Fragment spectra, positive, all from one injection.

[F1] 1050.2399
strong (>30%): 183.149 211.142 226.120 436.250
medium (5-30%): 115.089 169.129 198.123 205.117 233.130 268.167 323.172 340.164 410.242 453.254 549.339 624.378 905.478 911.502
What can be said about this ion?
Formula: undetermined. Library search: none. RT = 5.4 min

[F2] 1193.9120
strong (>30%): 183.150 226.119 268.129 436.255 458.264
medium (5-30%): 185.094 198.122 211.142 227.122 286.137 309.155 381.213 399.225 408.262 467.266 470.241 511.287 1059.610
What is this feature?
Formula: undetermined. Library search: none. RT = 5.2 min

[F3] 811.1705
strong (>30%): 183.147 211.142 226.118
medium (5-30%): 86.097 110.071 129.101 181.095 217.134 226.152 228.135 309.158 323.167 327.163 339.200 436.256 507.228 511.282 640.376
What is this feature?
Fragments with one fitting formula: 110.071 C5H8N3+, 86.097 C5H12N+. Commonly read as 110.071 (histidine immonium), 86.097 (leucine or isoleucine immonium), though other structures fit. Formula: undetermined. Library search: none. RT = 5.0 min

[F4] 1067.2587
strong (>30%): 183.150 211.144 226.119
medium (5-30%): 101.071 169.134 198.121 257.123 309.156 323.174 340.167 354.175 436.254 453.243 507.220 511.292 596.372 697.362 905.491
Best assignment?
Fragments with one fitting formula: 169.134 C9H17N2O+, 101.071 C4H9N2O+. Formula: undetermined. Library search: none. RT = 5.3 min

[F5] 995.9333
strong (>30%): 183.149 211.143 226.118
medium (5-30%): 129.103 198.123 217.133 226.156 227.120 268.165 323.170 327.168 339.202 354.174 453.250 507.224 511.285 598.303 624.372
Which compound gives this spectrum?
Fragments with one fitting formula: 129.103 C6H13N2O+. Formula: undetermined. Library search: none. RT = 5.1 min

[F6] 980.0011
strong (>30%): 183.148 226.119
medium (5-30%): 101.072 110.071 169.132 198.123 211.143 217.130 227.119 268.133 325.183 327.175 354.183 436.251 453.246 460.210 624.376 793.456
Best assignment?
Fragments with one fitting formula: 110.071 C5H8N3+, 101.072 C4H9N2O+. Commonly read as 110.071 (histidine immonium), though other structures fit. Formula: undetermined. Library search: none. RT = 5.2 min

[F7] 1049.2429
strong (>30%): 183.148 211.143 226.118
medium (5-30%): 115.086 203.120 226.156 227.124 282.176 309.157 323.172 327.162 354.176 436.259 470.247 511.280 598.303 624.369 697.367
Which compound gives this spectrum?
Fragments with one fitting formula: 115.086 C5H11N2O+. Formula: undetermined. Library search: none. RT = 5.2 min

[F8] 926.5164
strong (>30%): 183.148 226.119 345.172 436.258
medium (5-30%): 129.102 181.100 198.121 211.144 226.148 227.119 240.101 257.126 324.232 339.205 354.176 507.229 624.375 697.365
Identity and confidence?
Best ion formula, uncertain: C47H76NO17+. This scan alone may not settle the call. Estimated probability 0.53. RT = 5.0 min.
Assigned peaks: m/z 226.119 C12H18O4+•; m/z 240.101 C15H14NO2+; m/z 257.126 C12H19NO5+•; m/z 324.232 C22H30NO+; m/z 339.205 C18H29NO5+•; m/z 345.172 C23H23NO2+•; m/z 354.176 C14H28NO9+; m/z 624.375 C33H54NO10+; m/z 697.365 C32H57O16+
Chance of each structure for C47H75NO17 [M+H]+: Nystatin, CC1C=CC=CCCC=CC=CC=CC=CC(OC2OC(C)C(O)C(N)C2O)CC2OC(O)(CC(O)C(O)CCC(O)CC(O)CC(O)CC(=O)OC(C)C(C)C1O)CC(O)C2C(=O)O 17%; Amphotericin A, CC1C=CC=CCCC=CC=CC=CC=CC(OC2OC(C)C(O)C(N)C2O)CC2OC(O)(CC(O)CC(O)C(O)CCC(O)CC(O)CC(=O)OC(C)C(C)C1O)CC(O)C2C(=O)O 7%; CC1C=CC=CCCC=CC=CC=CC=CC(OC2OC(C)C(O)C(N)C2O)CC(O)C(C(=O)O)C(O)CC(=O)CC(O)C(O)CCC(O)CC(O)CC(O)CC(=O)OC(C)C(C)C1O 3%; none of these 73%

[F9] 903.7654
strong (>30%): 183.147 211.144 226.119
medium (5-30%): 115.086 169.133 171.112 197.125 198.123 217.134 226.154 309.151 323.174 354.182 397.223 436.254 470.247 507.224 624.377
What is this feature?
Fragments with one fitting formula: 115.086 C5H11N2O+. Formula: undetermined. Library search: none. RT = 5.1 min

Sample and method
Organism or sample type: Homo sapiens
MS platform: maXis
Sample: material: breast milk; clinical group: healthy; method: positive ESI, C18 RP-UPLC, maXis Impact, 5 uL injection; extract: methanol-water (4:1)
